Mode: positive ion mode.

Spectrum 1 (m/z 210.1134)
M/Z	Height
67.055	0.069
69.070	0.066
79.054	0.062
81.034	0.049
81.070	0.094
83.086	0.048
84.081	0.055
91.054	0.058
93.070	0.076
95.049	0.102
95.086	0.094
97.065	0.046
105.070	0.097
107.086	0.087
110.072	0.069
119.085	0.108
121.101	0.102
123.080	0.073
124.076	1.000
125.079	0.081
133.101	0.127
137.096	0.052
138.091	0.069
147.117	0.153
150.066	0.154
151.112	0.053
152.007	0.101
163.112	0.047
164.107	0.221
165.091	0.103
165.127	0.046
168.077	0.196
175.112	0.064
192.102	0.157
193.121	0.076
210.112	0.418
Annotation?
C11H16NO3+; most likely C11H15NO3 as [M+H]+. No structure assigned. Retention time: 157 s.
Peaks: 210.112: C11H16NO3+ (precursor); 192.102: C11H14NO2+; 165.091: C10H13O2+; 164.107: C10H14NO+; 151.112: C10H15O+; 138.091: C8H12NO+; 137.096: C9H13O+; 124.076: C7H10NO+; 123.080: C8H11O+; 119.085: C9H11+; 107.086: C8H11+; 105.070: C8H9+; 97.065: C6H9O+; 95.086: C7H11+; 95.049: C6H7O+; 93.070: C7H9+; 91.054: C7H7+; 84.081: C5H10N+; 83.086: C6H11+; 81.070: C6H9+; 81.034: C5H5O+; 79.054: C6H7+; 69.070: C5H9+; 67.055: C5H7+

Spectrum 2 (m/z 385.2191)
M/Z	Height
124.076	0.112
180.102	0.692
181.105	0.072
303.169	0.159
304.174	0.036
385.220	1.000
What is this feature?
Ion formula probably C18H34NaO7+. This ion alone may not settle the call. Retention time: 156 s.

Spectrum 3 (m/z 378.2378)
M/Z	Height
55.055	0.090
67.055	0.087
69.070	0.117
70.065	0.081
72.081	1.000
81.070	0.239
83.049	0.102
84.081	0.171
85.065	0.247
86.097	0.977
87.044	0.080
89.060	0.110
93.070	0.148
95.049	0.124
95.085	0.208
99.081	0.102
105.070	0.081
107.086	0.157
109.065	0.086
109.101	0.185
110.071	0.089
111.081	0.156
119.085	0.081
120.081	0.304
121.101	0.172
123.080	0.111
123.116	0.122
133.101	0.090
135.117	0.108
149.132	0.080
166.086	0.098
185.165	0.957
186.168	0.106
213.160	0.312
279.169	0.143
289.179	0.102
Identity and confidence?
Tentatively Val-Ile-Phe, CCC(C)C(NC(=O)C(N)C(C)C)C(=O)NC(Cc1ccccc1)C(=O)O or a related isomer (C20H31N3O4, [M+H]+). A better scan would help confirm this. Retention time: 156 s.
Peaks: 289.179: C18H25O3+; 213.160: C11H21N2O2+; 185.165: C10H21N2O+; 166.086: C9H12NO2+; 149.132: C11H17+; 135.117: C10H15+; 123.116: C9H15+; 123.080: C8H11O+; 120.081: C8H10N+; 119.085: C9H11+; 111.081: C7H11O+; 110.071: C5H8N3+; 109.101: C8H13+; 109.065: C7H9O+; 107.086: C8H11+; 105.070: C8H9+; 99.081: C6H11O+; 95.085: C7H11+; 95.049: C6H7O+; 93.070: C7H9+; 87.044: C4H7O2+; 86.097: C5H12N+; 85.065: C5H9O+; 84.081: C5H10N+; 83.049: C5H7O+; 81.070: C6H9+; 72.081: C4H10N+; 70.065: C4H8N+; 69.070: C5H9+; 67.055: C5H7+; 55.055: C4H7+
Ranked candidates for C20H31N3O4 [M+H]+: Val-Leu-Phe, CC(C)CC(NC(=O)C(N)C(C)C)C(=O)NC(Cc1ccccc1)C(=O)O, p=0.17; Val-Ile-Phe, CCC(C)C(NC(=O)C(N)C(C)C)C(=O)NC(Cc1ccccc1)C(=O)O, p=0.07; something else, p=0.76

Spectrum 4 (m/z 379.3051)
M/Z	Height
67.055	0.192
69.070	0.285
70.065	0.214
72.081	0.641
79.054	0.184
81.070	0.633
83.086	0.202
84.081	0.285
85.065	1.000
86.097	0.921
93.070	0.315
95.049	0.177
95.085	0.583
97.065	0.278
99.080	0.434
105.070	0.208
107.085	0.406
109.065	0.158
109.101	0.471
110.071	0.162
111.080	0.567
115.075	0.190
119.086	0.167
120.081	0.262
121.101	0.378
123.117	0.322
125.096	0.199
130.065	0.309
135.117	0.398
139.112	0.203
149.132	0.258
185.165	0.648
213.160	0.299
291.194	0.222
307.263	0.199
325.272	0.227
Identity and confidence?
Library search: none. No formula scored well. Low-mass fragments fit 149.132 C11H17+, 139.112 C9H15O+, 135.117 C10H15+, 130.065 C9H8N+, 123.117 C9H15+, 120.081 C8H10N+, 119.086 C9H11+, 115.075 C6H11O2+, 110.071 C5H8N3+, 109.101 C8H13+, 107.085 C8H11+, 105.070 C8H9+, 99.080 C6H11O+, 97.065 C6H9O+, 95.085 C7H11+, 95.049 C6H7O+, 93.070 C7H9+, 86.097 C5H12N+, 85.065 C5H9O+, 84.081 C5H10N+, 83.086 C6H11+, 81.070 C6H9+, 79.054 C6H7+, 72.081 C4H10N+, 70.065 C4H8N+, 69.070 C5H9+, 67.055 C5H7+. Retention time: 157 s.

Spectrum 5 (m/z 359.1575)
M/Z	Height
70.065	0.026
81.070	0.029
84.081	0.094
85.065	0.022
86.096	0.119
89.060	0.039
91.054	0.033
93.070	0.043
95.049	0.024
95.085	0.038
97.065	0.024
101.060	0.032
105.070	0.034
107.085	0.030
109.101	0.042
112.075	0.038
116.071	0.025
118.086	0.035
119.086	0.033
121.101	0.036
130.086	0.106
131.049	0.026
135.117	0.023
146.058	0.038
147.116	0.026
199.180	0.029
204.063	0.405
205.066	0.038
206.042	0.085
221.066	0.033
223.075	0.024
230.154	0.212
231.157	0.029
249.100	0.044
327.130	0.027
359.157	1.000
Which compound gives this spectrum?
Ion formula probably C17H24N2NaO5+. Retention time: 158 s.
Peaks: 359.157: C17H24N2NaO5+ (precursor); 327.130: C16H20N2NaO4+; 230.154: C15H20NO+; 223.075: C15H11O2+; 206.042: C8H9NNaO4+; 204.063: C9H11NNaO3+; 147.116: C11H15+; 146.058: C7H9NNaO+; 135.117: C10H15+; 131.049: C9H7O+; 130.086: C6H12NO2+; 119.086: C9H11+; 118.086: C5H12NO2+; 116.071: C5H10NO2+; 112.075: C6H10NO+; 109.101: C8H13+; 107.085: C8H11+; 105.070: C8H9+; 101.060: C5H9O2+; 97.065: C6H9O+; 95.085: C7H11+; 95.049: C6H7O+; 93.070: C7H9+; 91.054: C7H7+; 86.096: C5H12N+; 85.065: C5H9O+; 84.081: C5H10N+; 81.070: C6H9+; 70.065: C4H8N+

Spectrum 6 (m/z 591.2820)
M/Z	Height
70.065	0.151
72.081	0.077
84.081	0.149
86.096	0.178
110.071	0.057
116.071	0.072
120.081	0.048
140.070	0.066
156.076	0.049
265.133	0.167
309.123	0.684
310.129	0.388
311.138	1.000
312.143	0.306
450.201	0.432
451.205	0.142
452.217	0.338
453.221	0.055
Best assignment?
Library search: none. No formula scored well. Low-mass fragments fit 116.071 C5H10NO2+, 86.096 C5H12N+, 84.081 C5H10N+, 72.081 C4H10N+, 70.065 C4H8N+. Retention time: 155 s.

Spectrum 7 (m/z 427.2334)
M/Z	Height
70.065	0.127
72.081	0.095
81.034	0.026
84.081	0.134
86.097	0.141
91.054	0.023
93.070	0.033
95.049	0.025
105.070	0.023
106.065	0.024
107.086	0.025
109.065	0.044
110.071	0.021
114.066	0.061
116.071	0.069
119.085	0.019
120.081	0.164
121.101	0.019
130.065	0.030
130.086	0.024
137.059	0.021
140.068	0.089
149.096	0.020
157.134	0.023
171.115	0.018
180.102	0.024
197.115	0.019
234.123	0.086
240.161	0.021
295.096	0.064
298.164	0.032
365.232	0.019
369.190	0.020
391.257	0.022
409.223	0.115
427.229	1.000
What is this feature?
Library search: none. Tentative formulas, best first: C23H31N4O4+ (94% of fragment height). If right, neutral C23H30N4O4, [M+H]+. If C23H31N4O4+: fragments: 409.223 C23H29N4O3+, 365.232 C22H29N4O+, 295.096 C18H15O4+, 240.161 C13H22NO3+, 234.123 C12H16N3O2+, 180.102 C10H14NO2+, 157.134 C8H17N2O+, 149.096 C10H13O+, 137.059 C8H9O2+, 130.086 C6H12NO2+, 130.065 C9H8N+, 120.081 C8H10N+, 119.085 C9H11+, 116.071 C5H10NO2+, 114.066 C4H8N3O+, 109.065 C7H9O+, 107.086 C8H11+, 106.065 C7H8N+, 105.070 C8H9+, 95.049 C6H7O+, 93.070 C7H9+, 91.054 C7H7+, 86.097 C5H12N+, 84.081 C5H10N+, 81.034 C5H5O+, 72.081 C4H10N+, 70.065 C4H8N+. Losses from the precursor: H2O to 409.223. Retention time: 155 s.

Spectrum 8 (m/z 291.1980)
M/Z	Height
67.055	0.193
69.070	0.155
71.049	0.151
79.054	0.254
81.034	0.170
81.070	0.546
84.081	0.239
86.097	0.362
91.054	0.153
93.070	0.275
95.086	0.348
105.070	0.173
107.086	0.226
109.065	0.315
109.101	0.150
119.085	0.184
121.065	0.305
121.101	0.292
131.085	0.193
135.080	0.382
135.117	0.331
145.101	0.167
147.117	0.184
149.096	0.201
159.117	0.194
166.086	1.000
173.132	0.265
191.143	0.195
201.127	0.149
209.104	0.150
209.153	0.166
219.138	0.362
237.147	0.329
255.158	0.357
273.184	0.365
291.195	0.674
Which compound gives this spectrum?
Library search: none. No formula scored well. Low-mass fragments fit 91.054 C7H7+, 86.097 C5H12N+, 84.081 C5H10N+, 81.070 C6H9+, 81.034 C5H5O+, 79.054 C6H7+, 71.049 C4H7O+, 69.070 C5H9+, 67.055 C5H7+. Retention time: 157 s.

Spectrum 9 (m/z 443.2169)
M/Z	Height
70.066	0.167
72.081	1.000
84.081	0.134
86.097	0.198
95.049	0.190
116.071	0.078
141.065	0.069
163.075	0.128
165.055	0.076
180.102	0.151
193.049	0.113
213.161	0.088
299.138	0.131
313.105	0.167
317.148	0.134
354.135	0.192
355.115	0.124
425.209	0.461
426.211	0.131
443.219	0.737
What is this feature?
Ion formula probably C24H31N2O6+. Retention time: 158 s.
Peaks: 443.219: C24H31N2O6+ (precursor); 425.209: C24H29N2O5+; 354.135: C20H20NO5+; 317.148: C17H21N2O4+; 299.138: C17H19N2O3+; 213.161: C11H21N2O2+; 193.049: C10H9O4+; 180.102: C10H14NO2+; 165.055: C9H9O3+; 163.075: C10H11O2+; 141.065: C6H9N2O2+; 116.071: C5H10NO2+; 95.049: C6H7O+; 86.097: C5H12N+; 84.081: C5H10N+; 72.081: C4H10N+; 70.066: C4H8N+

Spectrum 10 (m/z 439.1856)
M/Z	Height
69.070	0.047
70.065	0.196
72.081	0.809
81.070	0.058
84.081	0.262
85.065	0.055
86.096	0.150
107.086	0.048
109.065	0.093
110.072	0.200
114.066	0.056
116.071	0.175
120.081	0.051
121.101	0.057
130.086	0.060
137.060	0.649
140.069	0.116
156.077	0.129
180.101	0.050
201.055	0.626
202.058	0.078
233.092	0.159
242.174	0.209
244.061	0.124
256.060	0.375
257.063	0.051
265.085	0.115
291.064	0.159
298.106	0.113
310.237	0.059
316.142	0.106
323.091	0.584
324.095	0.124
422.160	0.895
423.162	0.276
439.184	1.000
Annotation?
C24H27N2O6+; most likely C24H26N2O6 as [M+H]+. No structure assigned. A better scan would help confirm this. Retention time: 156 s.
Peaks: 439.184: C24H27N2O6+ (precursor); 422.160: C24H24NO6+; 323.091: C19H15O5+; 316.142: C17H20N2O4+•; 298.106: C17H16NO4+; 291.064: C18H11O4+; 265.085: C17H13O3+; 256.060: C14H10NO4+; 244.061: C13H10NO4+; 233.092: C12H13N2O3+; 201.055: C12H9O3+; 137.060: C8H9O2+; 130.086: C6H12NO2+; 120.081: C8H10N+; 116.071: C5H10NO2+; 109.065: C7H9O+; 107.086: C8H11+; 86.096: C5H12N+; 85.065: C5H9O+; 84.081: C5H10N+; 81.070: C6H9+; 72.081: C4H10N+; 70.065: C4H8N+; 69.070: C5H9+

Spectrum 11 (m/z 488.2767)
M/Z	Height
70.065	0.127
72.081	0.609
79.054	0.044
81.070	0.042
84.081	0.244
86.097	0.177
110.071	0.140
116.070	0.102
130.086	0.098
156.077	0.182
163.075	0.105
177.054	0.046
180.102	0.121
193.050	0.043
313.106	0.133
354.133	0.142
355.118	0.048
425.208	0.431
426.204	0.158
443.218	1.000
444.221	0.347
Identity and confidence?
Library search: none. No formula scored well. Losses from the precursor: C2H7N to 443.218. Low-mass fragments fit 116.070 C5H10NO2+, 110.071 C5H8N3+, 86.097 C5H12N+, 84.081 C5H10N+, 72.081 C4H10N+, 70.065 C4H8N+. Retention time: 159 s.

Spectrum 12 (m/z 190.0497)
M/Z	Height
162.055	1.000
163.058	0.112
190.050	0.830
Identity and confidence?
[M+H]+ of C10H7NO3; best candidate, uncertain: Kynurenic acid, O=C(O)c1cc(=O)c2ccccc2[nH]1. Retention time: 156 s.
Peaks: 190.050: C10H8NO3+ (precursor); 162.055: C9H8NO2+
Ranked candidates for C10H7NO3 [M+H]+: Kynurenic acid, O=C(O)c1cc(=O)c2ccccc2[nH]1, p=0.53; 8-hydroxy-2-quinolinecarboxylic acid, O=C(O)c1ccc2cccc(O)c2n1, p=0.07; something else, p=0.40

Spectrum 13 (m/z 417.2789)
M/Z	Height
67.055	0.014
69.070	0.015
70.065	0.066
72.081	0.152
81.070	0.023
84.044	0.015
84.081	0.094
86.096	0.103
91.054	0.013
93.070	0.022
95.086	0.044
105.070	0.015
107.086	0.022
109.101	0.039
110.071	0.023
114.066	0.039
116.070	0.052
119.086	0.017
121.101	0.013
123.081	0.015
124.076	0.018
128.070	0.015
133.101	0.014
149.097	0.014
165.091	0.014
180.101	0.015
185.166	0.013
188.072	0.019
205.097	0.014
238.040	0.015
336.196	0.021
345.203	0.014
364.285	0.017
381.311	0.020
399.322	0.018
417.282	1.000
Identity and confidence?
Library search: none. No formula scored well. Low-mass fragments fit 149.097 C10H13O+, 123.081 C8H11O+, 119.086 C9H11+, 116.070 C5H10NO2+, 114.066 C4H8N3O+, 109.101 C8H13+, 107.086 C8H11+, 105.070 C8H9+, 95.086 C7H11+, 93.070 C7H9+, 91.054 C7H7+, 86.096 C5H12N+, 84.081 C5H10N+, 84.044 C4H6NO+, 81.070 C6H9+, 72.081 C4H10N+, 70.065 C4H8N+, 69.070 C5H9+, 67.055 C5H7+. Retention time: 157 s.

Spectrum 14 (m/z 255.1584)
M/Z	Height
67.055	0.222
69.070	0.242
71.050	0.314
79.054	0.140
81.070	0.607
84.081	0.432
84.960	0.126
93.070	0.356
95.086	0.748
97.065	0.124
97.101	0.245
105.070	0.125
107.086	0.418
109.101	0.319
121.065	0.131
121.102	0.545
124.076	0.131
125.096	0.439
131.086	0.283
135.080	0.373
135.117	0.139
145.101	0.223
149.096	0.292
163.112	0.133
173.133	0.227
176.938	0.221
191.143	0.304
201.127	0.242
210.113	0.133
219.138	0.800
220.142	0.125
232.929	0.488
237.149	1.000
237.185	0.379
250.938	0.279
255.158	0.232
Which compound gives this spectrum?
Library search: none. No formula scored well. Losses from the precursor: H2O to 237.149, 2 H2O to 219.138, CH2O2 + H2O to 191.143, C6H10O4 to 109.101. Low-mass fragments fit 163.112 C11H15O+, 149.096 C10H13O+, 135.117 C10H15+, 125.096 C8H13O+, 109.101 C8H13+, 107.086 C8H11+, 105.070 C8H9+, 97.101 C7H13+, 97.065 C6H9O+, 95.086 C7H11+, 93.070 C7H9+, 84.081 C5H10N+, 81.070 C6H9+, 79.054 C6H7+, 71.050 C4H7O+, 69.070 C5H9+, 67.055 C5H7+. Retention time: 157 s.

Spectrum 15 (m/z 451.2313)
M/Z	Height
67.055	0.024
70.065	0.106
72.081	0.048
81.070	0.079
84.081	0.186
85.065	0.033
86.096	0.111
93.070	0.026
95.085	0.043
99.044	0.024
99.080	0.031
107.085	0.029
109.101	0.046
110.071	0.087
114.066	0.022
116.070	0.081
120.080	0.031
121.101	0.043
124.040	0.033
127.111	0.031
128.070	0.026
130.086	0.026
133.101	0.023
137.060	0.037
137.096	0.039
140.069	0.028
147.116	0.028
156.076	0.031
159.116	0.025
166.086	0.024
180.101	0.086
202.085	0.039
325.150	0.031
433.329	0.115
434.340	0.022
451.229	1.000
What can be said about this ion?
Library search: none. No formula scored well. Low-mass fragments fit 159.116 C12H15+, 156.076 C6H10N3O2+, 124.040 C6H6NO2+, 120.080 C8H10N+, 116.070 C5H10NO2+, 110.071 C5H8N3+, 109.101 C8H13+, 107.085 C8H11+, 99.044 C5H7O2+, 95.085 C7H11+, 93.070 C7H9+, 86.096 C5H12N+, 84.081 C5H10N+, 81.070 C6H9+, 72.081 C4H10N+, 70.065 C4H8N+, 67.055 C5H7+. Retention time: 158 s.

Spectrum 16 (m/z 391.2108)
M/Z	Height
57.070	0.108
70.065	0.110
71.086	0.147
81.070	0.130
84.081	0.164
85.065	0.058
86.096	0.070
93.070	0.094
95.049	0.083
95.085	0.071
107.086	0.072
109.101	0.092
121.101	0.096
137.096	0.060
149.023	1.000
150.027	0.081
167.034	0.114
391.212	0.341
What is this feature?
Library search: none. No formula scored well. Low-mass fragments fit 137.096 C9H13O+, 109.101 C8H13+, 107.086 C8H11+, 95.085 C7H11+, 95.049 C6H7O+, 93.070 C7H9+, 86.096 C5H12N+, 85.065 C5H9O+, 84.081 C5H10N+, 81.070 C6H9+, 71.086 C5H11+, 70.065 C4H8N+, 57.070 C4H9+. Retention time: 155 s.

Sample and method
Species: Mus musculus
MS platform: Q Exactive
Preparation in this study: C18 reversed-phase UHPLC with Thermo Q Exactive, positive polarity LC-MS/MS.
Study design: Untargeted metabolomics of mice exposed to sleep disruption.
Treatment: sleep disruption (group not specified)
Method: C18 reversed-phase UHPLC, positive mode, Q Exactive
Strain: C57BL/6N
Dataset: ONR MouseStudy
MassIVE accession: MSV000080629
